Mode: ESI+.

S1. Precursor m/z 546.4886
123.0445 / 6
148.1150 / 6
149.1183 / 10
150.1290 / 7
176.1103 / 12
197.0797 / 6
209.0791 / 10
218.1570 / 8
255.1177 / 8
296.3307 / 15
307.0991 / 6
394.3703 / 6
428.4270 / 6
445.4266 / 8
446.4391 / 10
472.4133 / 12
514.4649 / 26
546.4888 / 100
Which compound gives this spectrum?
Mass differences fit CH4O to 514.4649. Low-mass fragments fit 150.1290 C10H16N+, 149.1183 C7H17O3+. Formula: undetermined. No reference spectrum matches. Eluted at 6.0 min.

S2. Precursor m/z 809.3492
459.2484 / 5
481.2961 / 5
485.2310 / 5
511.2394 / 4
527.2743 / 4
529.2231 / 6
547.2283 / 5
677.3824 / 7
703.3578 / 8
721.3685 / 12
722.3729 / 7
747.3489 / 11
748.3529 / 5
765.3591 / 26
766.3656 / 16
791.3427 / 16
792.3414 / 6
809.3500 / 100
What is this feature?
Mass differences fit H2O to 791.3427, CO2 to 765.3591. Formula: undetermined. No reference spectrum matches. Eluted at 6.0 min.

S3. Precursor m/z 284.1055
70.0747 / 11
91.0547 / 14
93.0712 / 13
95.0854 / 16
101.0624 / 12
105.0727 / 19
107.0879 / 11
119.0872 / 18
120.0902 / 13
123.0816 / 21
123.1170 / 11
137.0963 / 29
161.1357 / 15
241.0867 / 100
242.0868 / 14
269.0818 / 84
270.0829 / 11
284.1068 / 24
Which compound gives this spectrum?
Low-mass fragments fit 123.1170 C9H15+, 123.0816 C8H11O+, 119.0872 C9H11+, 95.0854 C7H11+, 93.0712 C7H9+, 91.0547 C7H7+. Formula: undetermined. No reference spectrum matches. Eluted at 6.0 min.

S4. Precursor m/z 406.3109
109.1029 / 5 C8H13+
121.1031 / 4
130.0661 / 41 C9H8N+
131.0693 / 6
133.1020 / 3
144.0812 / 14 C10H10N+
147.1183 / 4
158.0966 / 9
167.0737 / 7
170.0970 / 6 C12H12N+
182.0974 / 100 C13H12N+
183.1020 / 20
184.1141 / 20 C13H14N+
185.1165 / 5
196.1140 / 7 C14H14N+
386.2879 / 6
404.2971 / 20
406.3083 / 5
Annotation?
Best ion formula, uncertain: C28H40NO+. A better scan would help confirm this. Estimated probability 0.78. Eluted at 6.0 min.
Ranked candidates for C28H39NO [M+H]+: CC(=CCCC(C)=CCc1c[nH]c2ccccc12)CCC=C(C)CCC1OC1(C)C, p=0.15 | Nominine, C=C1CCC2(C)C(C)CCC(O)C2(CCC=C(C)C)C1Cc1c[nH]c2ccccc12, p=0.11 | CC(C)=CCCC1(C)OC1CCC(C)=CCCC(C)=CCc1c[nH]c2ccccc12, p=0.04 | not listed, p=0.70

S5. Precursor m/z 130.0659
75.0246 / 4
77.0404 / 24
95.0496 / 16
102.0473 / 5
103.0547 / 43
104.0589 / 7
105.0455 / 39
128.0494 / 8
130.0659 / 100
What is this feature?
Best ion formula, uncertain: C9H8N+. May be an in-source fragment. Eluted at 6.1 min.

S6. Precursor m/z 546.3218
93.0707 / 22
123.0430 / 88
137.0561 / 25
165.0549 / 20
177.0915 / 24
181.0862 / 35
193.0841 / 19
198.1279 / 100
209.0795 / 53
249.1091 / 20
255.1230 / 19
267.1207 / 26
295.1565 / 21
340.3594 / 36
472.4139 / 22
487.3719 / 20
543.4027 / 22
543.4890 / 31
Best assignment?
Low-mass fragments fit 93.0707 C7H9+. Formula: undetermined. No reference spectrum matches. Eluted at 6.1 min.

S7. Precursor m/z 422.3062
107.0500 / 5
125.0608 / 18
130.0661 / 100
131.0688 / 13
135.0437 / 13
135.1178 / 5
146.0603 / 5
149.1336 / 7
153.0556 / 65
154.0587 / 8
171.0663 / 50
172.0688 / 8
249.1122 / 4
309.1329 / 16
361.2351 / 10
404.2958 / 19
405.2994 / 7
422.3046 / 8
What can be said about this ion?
Best ion formula, uncertain: C28H40NO2+. Eluted at 6.1 min.

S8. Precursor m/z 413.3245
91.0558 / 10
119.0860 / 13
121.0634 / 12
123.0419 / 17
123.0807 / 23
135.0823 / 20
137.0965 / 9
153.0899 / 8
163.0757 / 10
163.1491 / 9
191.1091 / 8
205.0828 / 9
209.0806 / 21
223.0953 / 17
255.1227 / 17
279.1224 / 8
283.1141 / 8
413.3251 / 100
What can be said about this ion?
Low-mass fragments fit 163.1491 C12H19+, 135.0823 C9H11O+, 119.0860 C9H11+. Formula: undetermined. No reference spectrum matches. Eluted at 6.1 min.

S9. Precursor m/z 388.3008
107.0866 / 6 C8H11+
130.0667 / 14 C9H8N+
135.1173 / 5 C10H15+
144.0819 / 8 C10H10N+
163.1492 / 31 C12H19+
164.1528 / 7
175.1483 / 4
180.0820 / 12 C13H10N+
210.1281 / 7
220.1128 / 8 C16H14N+ (C12H24 lost)
248.1448 / 12 C18H18N+ (C10H20 lost)
290.1946 / 5
304.2070 / 65 C22H26N+ (C6H12 lost)
305.2110 / 18
306.2233 / 36 C22H28N+ (C6H10 lost)
307.2256 / 7
332.2372 / 5
388.3006 / 100 C28H38N+ (precursor)
Which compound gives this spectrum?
Likely formula C28H37N ([M+H]+, ion C28H38N+). Estimated probability 0.82. Eluted at 6.2 min.

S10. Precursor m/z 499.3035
123.0428 / 10
137.0586 / 6 C6H10NaO2+
165.0560 / 2 C9H9O3+
177.0900 / 5 C9H14NaO2+
181.0859 / 4
183.0655 / 2
193.0864 / 3 C11H13O3+
195.1016 / 3 C9H16NaO3+
209.0775 / 3
237.1129 / 4 C13H17O4+
237.1467 / 2 C12H22NaO3+
253.1436 / 2 C12H22NaO4+
255.1196 / 3 C20H15+
281.1365 / 2
295.1514 / 2
443.2388 / 3
497.2803 / 2
499.3045 / 100 C28H44NaO6+ (precursor)
What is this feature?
Best ion formula, uncertain: C28H44NaO6+. This ion alone may not settle the call. Estimated probability 0.59. Eluted at 6.4 min.

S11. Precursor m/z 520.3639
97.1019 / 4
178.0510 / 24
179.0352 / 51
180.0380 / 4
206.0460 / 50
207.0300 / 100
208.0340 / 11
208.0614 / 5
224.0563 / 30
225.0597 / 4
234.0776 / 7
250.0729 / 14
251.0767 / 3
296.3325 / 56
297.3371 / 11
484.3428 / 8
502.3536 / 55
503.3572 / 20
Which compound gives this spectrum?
Mass differences fit H2O to 502.3536. Ranked ion formulas (unconfirmed): C28H51NNaO6+, score 0.31. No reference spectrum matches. Eluted at 6.4 min.

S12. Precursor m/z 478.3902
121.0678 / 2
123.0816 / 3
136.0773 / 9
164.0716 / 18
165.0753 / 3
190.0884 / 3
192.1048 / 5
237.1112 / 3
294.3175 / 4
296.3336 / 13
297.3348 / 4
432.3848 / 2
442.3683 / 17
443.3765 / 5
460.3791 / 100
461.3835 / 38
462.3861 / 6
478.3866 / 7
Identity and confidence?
Best ion formula, uncertain: C29H52NO4+. Eluted at 6.4 min.

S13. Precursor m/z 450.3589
97.0664 / 4 C6H9O+
138.0578 / 3
154.0509 / 11 C7H8NO3+
165.0923 / 4
180.0689 / 3
193.0839 / 5
197.0817 / 4
209.0792 / 6
294.3139 / 3
296.3328 / 100 C20H42N+ (C7H6O4 lost)
297.3366 / 19
349.1969 / 4
389.2272 / 5
390.3388 / 4
432.3505 / 7 C27H46NO3+ (H2O lost)
447.2912 / 3
447.3383 / 4
450.3613 / 36 C27H48NO4+ (precursor)
What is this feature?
Best ion formula, uncertain: C27H48NO4+. Estimated probability 0.86. Eluted at 6.5 min.

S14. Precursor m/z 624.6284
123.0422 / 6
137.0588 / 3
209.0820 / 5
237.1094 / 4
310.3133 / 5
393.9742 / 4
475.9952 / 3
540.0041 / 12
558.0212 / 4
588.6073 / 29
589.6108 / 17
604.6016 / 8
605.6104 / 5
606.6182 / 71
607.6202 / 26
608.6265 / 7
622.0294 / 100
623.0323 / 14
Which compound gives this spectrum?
Mass differences fit H2O to 606.6182, 2 H2O to 588.6073. Formula: undetermined. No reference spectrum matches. Eluted at 6.6 min.

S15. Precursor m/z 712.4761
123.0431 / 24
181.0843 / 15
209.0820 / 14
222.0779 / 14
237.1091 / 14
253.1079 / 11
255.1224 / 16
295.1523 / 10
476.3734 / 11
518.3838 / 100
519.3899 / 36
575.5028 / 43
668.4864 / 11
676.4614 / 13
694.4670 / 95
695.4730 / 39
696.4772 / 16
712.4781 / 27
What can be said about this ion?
Mass differences fit H2O to 694.4670, CO2 to 668.4864. Formula: undetermined. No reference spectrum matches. Eluted at 6.7 min.

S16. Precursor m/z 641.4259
187.0764 / 30 C12H11O2+
215.0719 / 41 C13H11O3+
217.0865 / 29 C13H13O3+
219.0662 / 64 C12H11O4+
233.0825 / 87 C13H13O4+
235.0984 / 44 C13H15O4+
243.0662 / 28 C14H11O4+
261.0769 / 88 C14H13O5+
263.0923 / 94 C14H15O5+
275.1299 / 32 C16H19O4+
279.0879 / 86 C14H15O6+
289.0730 / 19 C15H13O6+
289.1449 / 49 C17H21O4+
307.0830 / 100 C15H15O7+
317.1400 / 76 C18H21O5+
325.0932 / 25 C15H17O8+
335.1502 / 32 C18H23O6+
639.3885 / 46
Identity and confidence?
Best ion formula, uncertain: C35H61O10+. This ion alone may not settle the call. Estimated probability 0.57. Eluted at 6.8 min.

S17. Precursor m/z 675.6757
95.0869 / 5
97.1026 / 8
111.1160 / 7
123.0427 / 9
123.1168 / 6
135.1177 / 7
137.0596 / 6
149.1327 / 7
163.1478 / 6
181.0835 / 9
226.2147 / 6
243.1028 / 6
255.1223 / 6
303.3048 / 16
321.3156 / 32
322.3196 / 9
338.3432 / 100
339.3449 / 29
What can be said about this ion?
Possibly a dimer of the ion at 338.3432. Low-mass fragments fit 135.1177 C10H15+, 97.1026 C7H13+, 95.0869 C7H11+. Formula: undetermined. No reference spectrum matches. Eluted at 6.8 min.

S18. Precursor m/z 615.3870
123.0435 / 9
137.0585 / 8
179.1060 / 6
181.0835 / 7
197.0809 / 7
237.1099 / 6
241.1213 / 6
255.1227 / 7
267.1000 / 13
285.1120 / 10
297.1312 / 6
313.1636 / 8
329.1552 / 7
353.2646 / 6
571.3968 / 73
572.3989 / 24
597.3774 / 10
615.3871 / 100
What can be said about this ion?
Mass differences fit H2O to 597.3774, CO2 to 571.3968. Formula: undetermined. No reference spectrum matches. Eluted at 6.9 min.

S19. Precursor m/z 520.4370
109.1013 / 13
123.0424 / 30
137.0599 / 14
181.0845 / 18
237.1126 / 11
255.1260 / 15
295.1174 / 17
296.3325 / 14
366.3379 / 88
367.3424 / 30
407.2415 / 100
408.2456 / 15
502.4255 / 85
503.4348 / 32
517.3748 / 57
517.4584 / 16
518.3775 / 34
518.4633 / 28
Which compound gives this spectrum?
Low-mass fragments fit 109.1013 C8H13+. Formula: undetermined. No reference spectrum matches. Eluted at 7.2 min.

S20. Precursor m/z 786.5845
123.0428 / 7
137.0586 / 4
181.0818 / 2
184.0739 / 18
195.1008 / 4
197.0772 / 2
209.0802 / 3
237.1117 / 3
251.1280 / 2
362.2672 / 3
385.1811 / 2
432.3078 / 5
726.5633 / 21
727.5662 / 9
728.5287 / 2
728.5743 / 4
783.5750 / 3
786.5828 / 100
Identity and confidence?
Mass differences fit C2H4O2 to 726.5633. Formula: undetermined. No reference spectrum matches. Eluted at 7.4 min.

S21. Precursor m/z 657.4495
123.0431 / 12
135.0811 / 9 C9H11O+
177.0913 / 40
203.0709 / 51 C12H11O3+
205.0870 / 14 C12H13O3+
217.1212 / 8
219.1402 / 7 C14H19O2+
245.1178 / 100 C15H17O3+
246.1215 / 20
263.1287 / 14 C15H19O4+
415.3352 / 8 C26H43N2O2+
435.3622 / 11 C26H47N2O3+
497.3044 / 7 C29H41N2O5+ (C9H20O2 lost)
593.4352 / 10 C37H57N2O4+ (CH2O2 + H2O lost)
621.4317 / 63 C38H57N2O5+ (2 H2O lost)
622.4349 / 33
639.4363 / 19
640.4419 / 9
What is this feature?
Best ion formula, uncertain: C38H61N2O7+. Estimated probability 0.65. Eluted at 7.6 min.

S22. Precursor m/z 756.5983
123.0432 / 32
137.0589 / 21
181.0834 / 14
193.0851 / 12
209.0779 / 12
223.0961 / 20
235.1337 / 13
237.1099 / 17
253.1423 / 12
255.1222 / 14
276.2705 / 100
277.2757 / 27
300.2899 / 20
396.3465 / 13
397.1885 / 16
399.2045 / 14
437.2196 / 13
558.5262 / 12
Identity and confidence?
Best ion formula, uncertain: C43H82NO9+. A better scan would help confirm this. Eluted at 7.7 min.

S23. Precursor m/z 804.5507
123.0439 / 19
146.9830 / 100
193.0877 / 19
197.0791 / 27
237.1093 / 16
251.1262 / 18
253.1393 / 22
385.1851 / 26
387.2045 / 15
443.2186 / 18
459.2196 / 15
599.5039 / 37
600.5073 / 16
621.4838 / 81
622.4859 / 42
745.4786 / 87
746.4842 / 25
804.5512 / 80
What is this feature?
Mass differences fit C3H9N to 745.4786. Formula: undetermined. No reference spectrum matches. Eluted at 9.3 min.

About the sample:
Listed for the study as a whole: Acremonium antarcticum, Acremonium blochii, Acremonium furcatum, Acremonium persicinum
Acquired on: impact HD
Preparation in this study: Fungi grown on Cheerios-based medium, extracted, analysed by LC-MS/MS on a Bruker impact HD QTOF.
Medium: Cheerios-based medium
Method: LC-MS/MS, Bruker impact HD
Study: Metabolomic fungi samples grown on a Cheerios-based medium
